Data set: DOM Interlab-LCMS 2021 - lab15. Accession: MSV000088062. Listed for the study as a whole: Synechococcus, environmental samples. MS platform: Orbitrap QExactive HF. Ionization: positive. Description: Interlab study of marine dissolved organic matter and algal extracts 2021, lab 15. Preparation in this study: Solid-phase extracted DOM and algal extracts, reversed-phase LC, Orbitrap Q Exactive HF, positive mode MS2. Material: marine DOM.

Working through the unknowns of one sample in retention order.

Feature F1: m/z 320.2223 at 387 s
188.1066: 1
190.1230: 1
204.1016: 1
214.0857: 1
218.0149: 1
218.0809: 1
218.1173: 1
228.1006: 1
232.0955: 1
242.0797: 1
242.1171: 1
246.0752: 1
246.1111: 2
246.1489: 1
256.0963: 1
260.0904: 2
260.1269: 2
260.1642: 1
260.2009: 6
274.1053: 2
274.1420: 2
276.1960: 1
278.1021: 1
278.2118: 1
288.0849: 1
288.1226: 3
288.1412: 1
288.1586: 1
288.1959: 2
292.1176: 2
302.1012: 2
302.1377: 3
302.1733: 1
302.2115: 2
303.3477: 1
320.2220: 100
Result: Best ion formula, uncertain: C19H30NO3+.

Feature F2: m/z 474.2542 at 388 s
59.0498: 12 = C3H7O+
69.0342: 8 = C4H5O+
86.0969: 10 = C5H12N+
102.0555: 8 = C4H8NO2+
103.0395: 53 = C4H7O3+
103.0757: 12 = C5H11O2+
117.0549: 100 = C5H9O3+
124.0755: 7 = C7H10NO+
147.1162: 7
161.0810: 11 = C7H13O4+
163.0753: 9 = C10H11O2+
164.0710: 8 = C9H10NO2+
201.0903: 7
216.1014: 7
223.9099: 13
228.1003: 9
229.0847: 11
232.0974: 7 = C13H14NO3+
257.1291: 8
303.3409: 13
400.1505: 10
401.8131: 8
414.1579: 8
424.1466: 8
428.1758: 8
428.2138: 7 = C17H34NO11+
438.1588: 7
439.1547: 8
442.1161: 12
442.1589: 23
442.1955: 12
456.1334: 16
456.1727: 25
456.2114: 21
457.2271: 8
474.2502: 64
Result: Best ion formula, uncertain: C19H40NO12+.

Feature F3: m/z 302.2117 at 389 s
69.0706: 2 = C5H9+
97.0652: 1 = C6H9O+
129.0912: 1 = C7H13O2+
174.1490: 1 = C9H20NO2+
242.0790: 1
242.1176: 1
274.1061: 1
284.1299: 1
302.2118: 100 = C19H28NO2+ precursor
Result: Best ion formula, uncertain: C19H28NO2+. This ion alone may not settle the call.

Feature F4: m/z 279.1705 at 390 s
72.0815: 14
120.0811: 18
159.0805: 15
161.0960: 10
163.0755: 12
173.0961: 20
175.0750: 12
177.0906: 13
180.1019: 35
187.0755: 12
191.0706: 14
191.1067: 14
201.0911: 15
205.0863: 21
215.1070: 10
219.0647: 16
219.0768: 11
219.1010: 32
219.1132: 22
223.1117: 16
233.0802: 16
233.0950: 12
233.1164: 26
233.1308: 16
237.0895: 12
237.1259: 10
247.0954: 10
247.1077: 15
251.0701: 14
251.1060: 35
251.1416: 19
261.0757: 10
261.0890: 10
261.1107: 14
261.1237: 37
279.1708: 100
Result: Best ion formula, uncertain: C15H23N2O3+. The call may need more than this one scan.

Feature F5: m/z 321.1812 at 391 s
159.0804: 2
173.0963: 2 = C12H13O+
187.0756: 2
189.0911: 2 = C12H13O2+
201.0912: 3 = C13H13O2+
215.0706: 3
215.1070: 3 = C14H15O2+
215.1183: 4 = C13H15N2O+
216.1262: 2
219.1017: 2 = C13H15O3+
229.0861: 3 = C14H13O3+
229.1225: 2 = C15H17O2+
229.1340: 3 = C14H17N2O+
233.0810: 2
233.1168: 3
243.1017: 2 = C15H15O3+
247.1102: 3
257.1152: 2
261.0757: 3
261.0893: 3
261.1117: 3
261.1249: 7 = C14H17N2O3+
261.1601: 4 = C15H21N2O2+
275.0913: 3
275.1067: 3
275.1276: 4 = C16H19O4+
275.1419: 2
289.1194: 6
289.1547: 55 = C16H21N2O3+
293.1178: 3
293.1537: 2
303.0997: 3
303.1219: 3
303.1359: 4
303.1735: 2
321.1812: 100 = C17H25N2O4+ precursor
Result: Best ion formula, uncertain: C17H25N2O4+. A better scan would help confirm this.

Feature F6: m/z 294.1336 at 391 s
162.0915: 1
164.0708: 1
166.0865: 1
174.0916: 2 = C11H12NO+
176.1070: 1
178.0864: 2
188.1071: 3 = C12H14NO+
190.0864: 4 = C11H12NO2+
192.1017: 2
202.0862: 2
202.1225: 2 = C13H16NO+
204.1380: 2
206.0813: 3 = C11H12NO3+
206.1173: 2
208.0967: 1
216.1016: 4
220.0965: 4
220.1327: 2
234.0762: 3 = C12H12NO4+
234.1126: 55 = C13H16NO3+
234.1482: 3
244.0967: 2 = C14H14NO3+
248.0909: 2
248.1279: 7 = C14H18NO3+
258.1116: 2
262.0703: 3
262.1074: 7 = C14H16NO4+
262.1281: 1
262.1435: 8
266.1033: 2
266.1396: 1
276.0869: 3
276.1227: 7
276.1584: 3
276.1955: 2
294.1331: 100 = C15H20NO5+ precursor
Result: Ion C15H20NO5+, likely [M+H]+ of C15H19NO5; structure open.

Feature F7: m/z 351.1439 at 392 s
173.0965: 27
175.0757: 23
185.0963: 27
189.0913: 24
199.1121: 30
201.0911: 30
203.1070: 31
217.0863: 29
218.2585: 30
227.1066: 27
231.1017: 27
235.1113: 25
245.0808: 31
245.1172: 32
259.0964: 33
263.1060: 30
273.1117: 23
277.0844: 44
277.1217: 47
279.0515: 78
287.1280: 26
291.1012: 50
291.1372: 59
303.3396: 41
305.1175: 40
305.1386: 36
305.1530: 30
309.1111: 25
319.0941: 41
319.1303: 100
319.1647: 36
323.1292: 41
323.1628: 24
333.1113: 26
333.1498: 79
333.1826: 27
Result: Ion formula C18H23O7+; adduct and structure open. A better scan would help confirm this.

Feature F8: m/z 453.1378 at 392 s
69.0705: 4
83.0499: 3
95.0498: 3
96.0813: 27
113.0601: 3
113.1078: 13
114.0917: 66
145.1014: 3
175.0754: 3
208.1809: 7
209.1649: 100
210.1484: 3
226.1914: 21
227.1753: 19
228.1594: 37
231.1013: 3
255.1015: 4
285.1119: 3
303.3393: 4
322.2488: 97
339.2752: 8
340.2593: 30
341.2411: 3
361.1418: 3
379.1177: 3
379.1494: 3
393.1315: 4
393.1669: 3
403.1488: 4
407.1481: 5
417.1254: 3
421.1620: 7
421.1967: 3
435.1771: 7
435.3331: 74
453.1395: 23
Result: Low-mass fragments fit 114.0917 C6H12NO+, 113.1078 C6H13N2+, 96.0813 C6H10N+.

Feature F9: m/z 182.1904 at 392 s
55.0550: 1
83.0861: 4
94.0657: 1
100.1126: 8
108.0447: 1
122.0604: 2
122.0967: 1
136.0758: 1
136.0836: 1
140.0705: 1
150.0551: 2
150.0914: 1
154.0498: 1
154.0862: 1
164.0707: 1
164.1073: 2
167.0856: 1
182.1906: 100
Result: Ion formula C12H24N+; adduct and structure open.

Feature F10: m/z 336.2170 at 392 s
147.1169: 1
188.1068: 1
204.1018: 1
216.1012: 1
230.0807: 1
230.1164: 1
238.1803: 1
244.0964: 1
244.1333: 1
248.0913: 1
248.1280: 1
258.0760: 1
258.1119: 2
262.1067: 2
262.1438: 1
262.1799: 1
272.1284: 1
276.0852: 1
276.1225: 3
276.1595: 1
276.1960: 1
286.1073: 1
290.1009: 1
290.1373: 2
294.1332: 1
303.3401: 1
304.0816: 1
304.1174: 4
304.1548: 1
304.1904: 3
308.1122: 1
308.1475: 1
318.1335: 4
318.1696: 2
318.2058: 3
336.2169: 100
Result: Best ion formula, uncertain: C19H30NO4+. A better scan would help confirm this.

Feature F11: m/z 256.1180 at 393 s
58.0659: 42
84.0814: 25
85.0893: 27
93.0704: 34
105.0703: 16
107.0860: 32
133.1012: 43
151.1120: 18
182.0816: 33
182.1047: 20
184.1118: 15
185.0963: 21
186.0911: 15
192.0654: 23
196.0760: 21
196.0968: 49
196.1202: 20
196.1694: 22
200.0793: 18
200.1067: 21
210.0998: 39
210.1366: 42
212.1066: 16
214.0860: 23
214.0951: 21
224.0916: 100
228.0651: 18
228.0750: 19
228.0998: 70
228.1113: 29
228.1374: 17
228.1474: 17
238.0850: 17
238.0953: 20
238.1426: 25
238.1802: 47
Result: Best ion formula, uncertain: C12H18NO5+.

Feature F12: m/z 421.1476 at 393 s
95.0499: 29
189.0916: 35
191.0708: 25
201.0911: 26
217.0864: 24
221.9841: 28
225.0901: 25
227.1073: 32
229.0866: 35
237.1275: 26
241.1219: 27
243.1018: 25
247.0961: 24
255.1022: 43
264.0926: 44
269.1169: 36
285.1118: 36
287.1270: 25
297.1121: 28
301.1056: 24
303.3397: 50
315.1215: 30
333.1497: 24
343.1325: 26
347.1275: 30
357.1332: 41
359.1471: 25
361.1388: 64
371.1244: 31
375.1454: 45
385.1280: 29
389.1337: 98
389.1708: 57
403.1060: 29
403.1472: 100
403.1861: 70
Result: Mass differences fit 2 H2O to 385.1280, CH2O2 + H2O to 357.1332. Low-mass fragments fit 95.0499 C6H7O+.

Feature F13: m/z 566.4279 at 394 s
60.9336: 1
60.9351: 1
62.9345: 3
62.9366: 2
96.0814: 4 = C6H10N+
113.1079: 1 = C6H13N2+
114.0917: 19 = C6H12NO+
208.1809: 2 = C12H22N3+
209.1651: 23 = C12H21N2O+
210.1492: 1
226.1915: 8 = C12H24N3O+
227.1754: 4 = C12H23N2O2+
228.1595: 11 = C12H22NO3+
303.3302: 4
303.3518: 1
321.2654: 2
322.2491: 21 = C18H32N3O2+
322.2708: 1
323.2343: 1
339.2759: 5 = C18H35N4O2+
340.2596: 2 = C18H34N3O3+
341.2441: 5 = C18H33N2O4+
401.7852: 1
434.3486: 1
435.3333: 17 = C24H43N4O3+
452.3602: 2 = C24H46N5O3+
453.3441: 4 = C24H45N4O4+
548.4173: 36 = C30H54N5O4+
566.4276: 100 = C30H56N5O5+ precursor
Result: Tentatively O=C1CCCCCNC(=O)CCCCCNC(=O)CCCCCNC(=O)CCCCCNC(=O)CCCCCN1 (C30H55N5O5, [M+H]+).
Ranked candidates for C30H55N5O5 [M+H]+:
  0.58 O=C1CCCCCNC(=O)CCCCCNC(=O)CCCCCNC(=O)CCCCCNC(=O)CCCCCN1
  0.42 something else

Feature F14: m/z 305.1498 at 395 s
98.0606: 91 = C5H8NO+
120.0811: 4 = C8H10N+
173.0961: 3
180.1019: 3
185.0961: 3
189.0913: 2
199.0756: 3
199.1124: 2
203.1070: 2
213.0914: 2
215.1068: 2
217.0863: 3
227.0704: 2
227.1065: 2
231.0658: 2
231.1019: 4 = C14H15O3+
245.0811: 4 = C14H13O4+
245.1287: 63 = C14H17N2O2+
259.0969: 4
259.1334: 4
273.0890: 2
273.1244: 5 = C15H17N2O3+
277.1220: 3
287.0916: 2
287.1281: 3
305.1514: 100 = C16H21N2O4+ precursor
Result: Ion C16H21N2O4+, likely [M+H]+ of C16H20N2O4; structure open. Class: Carboxylic acids and derivatives.
Ranked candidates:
  0.08 CNC(CCC(=O)O)C(=O)NC(Cc1ccccc1)C(=O)OC as [M+H-H2O]+
  0.03 COC(=O)C(Cc1ccccc1)NC(=O)C1CCC(=O)N1C as [M+H]+ (in silico)
  0.89 something else

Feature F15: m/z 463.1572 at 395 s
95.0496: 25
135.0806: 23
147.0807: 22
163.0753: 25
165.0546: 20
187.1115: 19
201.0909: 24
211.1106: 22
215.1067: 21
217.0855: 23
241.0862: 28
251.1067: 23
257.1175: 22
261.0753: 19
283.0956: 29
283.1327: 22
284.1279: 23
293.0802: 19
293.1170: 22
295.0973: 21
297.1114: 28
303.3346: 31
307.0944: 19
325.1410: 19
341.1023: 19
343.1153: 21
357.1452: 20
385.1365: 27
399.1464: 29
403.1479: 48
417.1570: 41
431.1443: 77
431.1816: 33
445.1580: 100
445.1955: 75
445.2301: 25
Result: Mass differences fit C6H12O6 to 283.0956. Low-mass fragments fit 95.0496 C6H7O+.

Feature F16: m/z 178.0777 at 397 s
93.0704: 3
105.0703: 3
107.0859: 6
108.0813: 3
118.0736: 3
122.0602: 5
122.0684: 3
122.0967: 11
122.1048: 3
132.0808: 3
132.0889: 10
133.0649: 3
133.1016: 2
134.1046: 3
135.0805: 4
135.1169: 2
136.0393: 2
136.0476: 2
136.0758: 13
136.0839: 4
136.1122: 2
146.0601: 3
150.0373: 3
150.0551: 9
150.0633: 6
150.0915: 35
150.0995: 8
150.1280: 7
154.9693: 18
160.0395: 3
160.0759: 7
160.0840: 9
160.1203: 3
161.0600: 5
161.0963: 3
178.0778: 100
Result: Unknown.
